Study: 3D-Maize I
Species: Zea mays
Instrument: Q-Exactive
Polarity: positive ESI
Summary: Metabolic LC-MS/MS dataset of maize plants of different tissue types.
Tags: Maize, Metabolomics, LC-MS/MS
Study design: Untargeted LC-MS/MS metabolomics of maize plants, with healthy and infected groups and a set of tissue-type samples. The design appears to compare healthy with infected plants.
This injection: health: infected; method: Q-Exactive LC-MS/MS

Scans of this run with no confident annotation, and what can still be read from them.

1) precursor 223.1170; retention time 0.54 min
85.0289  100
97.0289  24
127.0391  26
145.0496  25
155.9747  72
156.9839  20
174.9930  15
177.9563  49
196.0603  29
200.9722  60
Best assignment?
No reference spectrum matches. No confident formula.

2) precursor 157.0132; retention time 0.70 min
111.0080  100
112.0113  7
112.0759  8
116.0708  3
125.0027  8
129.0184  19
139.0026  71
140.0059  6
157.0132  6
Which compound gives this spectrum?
Tentatively Aconitic acid, O=C(O)C=C(CC(=O)O)C(=O)O or a related isomer (C6H6O6, [M+H-H2O]+).
Peak assignments: 111.0080 = C5H3O3+ (loss of CH2O2) | 129.0184 = C5H5O4+ (loss of CO) | 157.0132 = C6H5O5+ precursor
Candidates, with the chance of each: Citric acid, O=C(O)CC(O)(CC(=O)O)C(=O)O as [M+H-2H2O]+ (0.30) | Aconitic acid, O=C(O)C=C(CC(=O)O)C(=O)O as [M+H-H2O]+ (0.19) | 3,4-dihydroxyhexa-2,4-dienedioic acid, O=C(O)C=C(O)C(O)=CC(=O)O as [M+H-H2O]+ (0.03) | other (0.48)

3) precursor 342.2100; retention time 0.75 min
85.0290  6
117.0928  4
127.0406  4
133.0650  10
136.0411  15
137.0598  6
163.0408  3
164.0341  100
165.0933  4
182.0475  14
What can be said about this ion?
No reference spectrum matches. Formula candidates: C18H32NO3S+, score 0.46. Small ions: 85.0290 C4H5O2+.

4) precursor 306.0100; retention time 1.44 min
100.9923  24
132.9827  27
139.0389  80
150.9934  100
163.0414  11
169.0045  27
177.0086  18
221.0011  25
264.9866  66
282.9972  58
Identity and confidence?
Reads as iron adduct ion (FeC6H15N2O7Na+).

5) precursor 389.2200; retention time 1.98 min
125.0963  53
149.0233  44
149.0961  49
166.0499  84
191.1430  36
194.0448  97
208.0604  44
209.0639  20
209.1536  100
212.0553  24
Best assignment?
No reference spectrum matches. No confident formula. Small ions: 125.0963 C8H13O+.

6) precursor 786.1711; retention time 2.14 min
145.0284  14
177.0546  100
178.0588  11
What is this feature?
Tentative composition C32H36NO22+. Another ion of the same compound would help confirm this.
Peak assignments: 145.0284 = C9H5O2+ | 177.0546 = C10H9O3+

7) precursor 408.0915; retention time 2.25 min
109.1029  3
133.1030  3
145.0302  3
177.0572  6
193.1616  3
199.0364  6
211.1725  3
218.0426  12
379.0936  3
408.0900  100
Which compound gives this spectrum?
Likely formula C16H19NO10 ([M+Na]+, ion C16H19NNaO10+). Another ion of the same compound would help confirm this.
Peak assignments: 177.0572 = C13H7N+• | 199.0364 = C10H8NaO3+ | 218.0426 = C9H9NNaO4+ (loss of C7H10O6) | 408.0900 = C16H19NNaO10+ precursor

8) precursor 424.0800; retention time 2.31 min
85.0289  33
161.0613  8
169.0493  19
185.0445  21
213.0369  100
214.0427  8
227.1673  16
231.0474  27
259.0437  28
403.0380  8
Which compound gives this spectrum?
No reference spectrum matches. Formula candidates: C17H18N3O8S+, score 0.09. Small ions: 85.0289 C4H5O2+.

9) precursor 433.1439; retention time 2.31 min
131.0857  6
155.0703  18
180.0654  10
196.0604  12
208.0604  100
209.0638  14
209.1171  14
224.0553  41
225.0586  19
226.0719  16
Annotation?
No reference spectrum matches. Formula candidates: C21H25N2O6S+, score 0.24. Small ions: 155.0703 C8H11O3+, 131.0857 C10H11+.

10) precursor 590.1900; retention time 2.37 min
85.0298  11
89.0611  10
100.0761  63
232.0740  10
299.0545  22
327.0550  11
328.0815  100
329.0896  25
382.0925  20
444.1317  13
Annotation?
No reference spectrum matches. No confident formula. Losses from the precursor: C6H10O4 to 444.1317. Small ions: 100.0761 C5H10NO+.

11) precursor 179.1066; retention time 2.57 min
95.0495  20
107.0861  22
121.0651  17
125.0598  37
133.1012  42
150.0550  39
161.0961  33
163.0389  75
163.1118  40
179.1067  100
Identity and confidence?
The ion is C11H15O2+.

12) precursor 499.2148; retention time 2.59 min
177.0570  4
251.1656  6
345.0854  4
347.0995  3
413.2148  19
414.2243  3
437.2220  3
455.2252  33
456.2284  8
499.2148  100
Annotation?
Tentative composition C22H36NaO11+.
Peak assignments: 251.1656 = C15H23O3+ | 413.2148 = C19H34NaO8+ (loss of C3H2O3) | 455.2252 = C21H36NaO9+ (loss of CO2) | 499.2148 = C22H36NaO11+ precursor

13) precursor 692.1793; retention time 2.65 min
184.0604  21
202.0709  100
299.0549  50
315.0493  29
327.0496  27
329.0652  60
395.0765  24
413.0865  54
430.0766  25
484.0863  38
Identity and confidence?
Tentative composition C31H34NO17+.
Peak assignments: 184.0604 = C8H10NO4+ | 202.0709 = C8H12NO5+ | 299.0549 = C16H11O6+ | 315.0493 = C16H11O7+ | 327.0496 = C17H11O7+ | 329.0652 = C17H13O7+ | 395.0765 = C21H15O8+ | 413.0865 = C21H17O9+ | 430.0766 = C20H16NO10+ | 484.0863 = C23H18NO11+

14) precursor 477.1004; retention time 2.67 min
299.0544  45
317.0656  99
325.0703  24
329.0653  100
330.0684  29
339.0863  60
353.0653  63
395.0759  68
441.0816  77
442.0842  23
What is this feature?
Likely formula C22H20O12 ([M+H]+, ion C22H21O12+).
Peak assignments: 299.0544 = C16H11O6+ (loss of C6H10O6) | 317.0656 = C16H13O7+ (loss of C6H8O5) | 325.0703 = C18H13O6+ (loss of C4H8O6) | 329.0653 = C17H13O7+ (loss of C5H8O5) | 339.0863 = C19H15O6+ (loss of C3H6O6) | 353.0653 = C19H13O7+ (loss of C3H8O5) | 395.0759 = C21H15O8+ (loss of CH6O4) | 441.0816 = C22H17O10+ (loss of 2 H2O)

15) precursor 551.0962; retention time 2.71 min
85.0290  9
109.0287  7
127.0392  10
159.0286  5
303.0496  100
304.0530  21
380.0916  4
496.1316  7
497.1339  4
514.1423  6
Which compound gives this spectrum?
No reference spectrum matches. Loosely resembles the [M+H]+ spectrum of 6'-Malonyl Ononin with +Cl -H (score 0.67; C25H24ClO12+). No confident formula. Small ions: 127.0392 C6H7O3+, 109.0287 C6H5O2+, 85.0290 C4H5O2+.
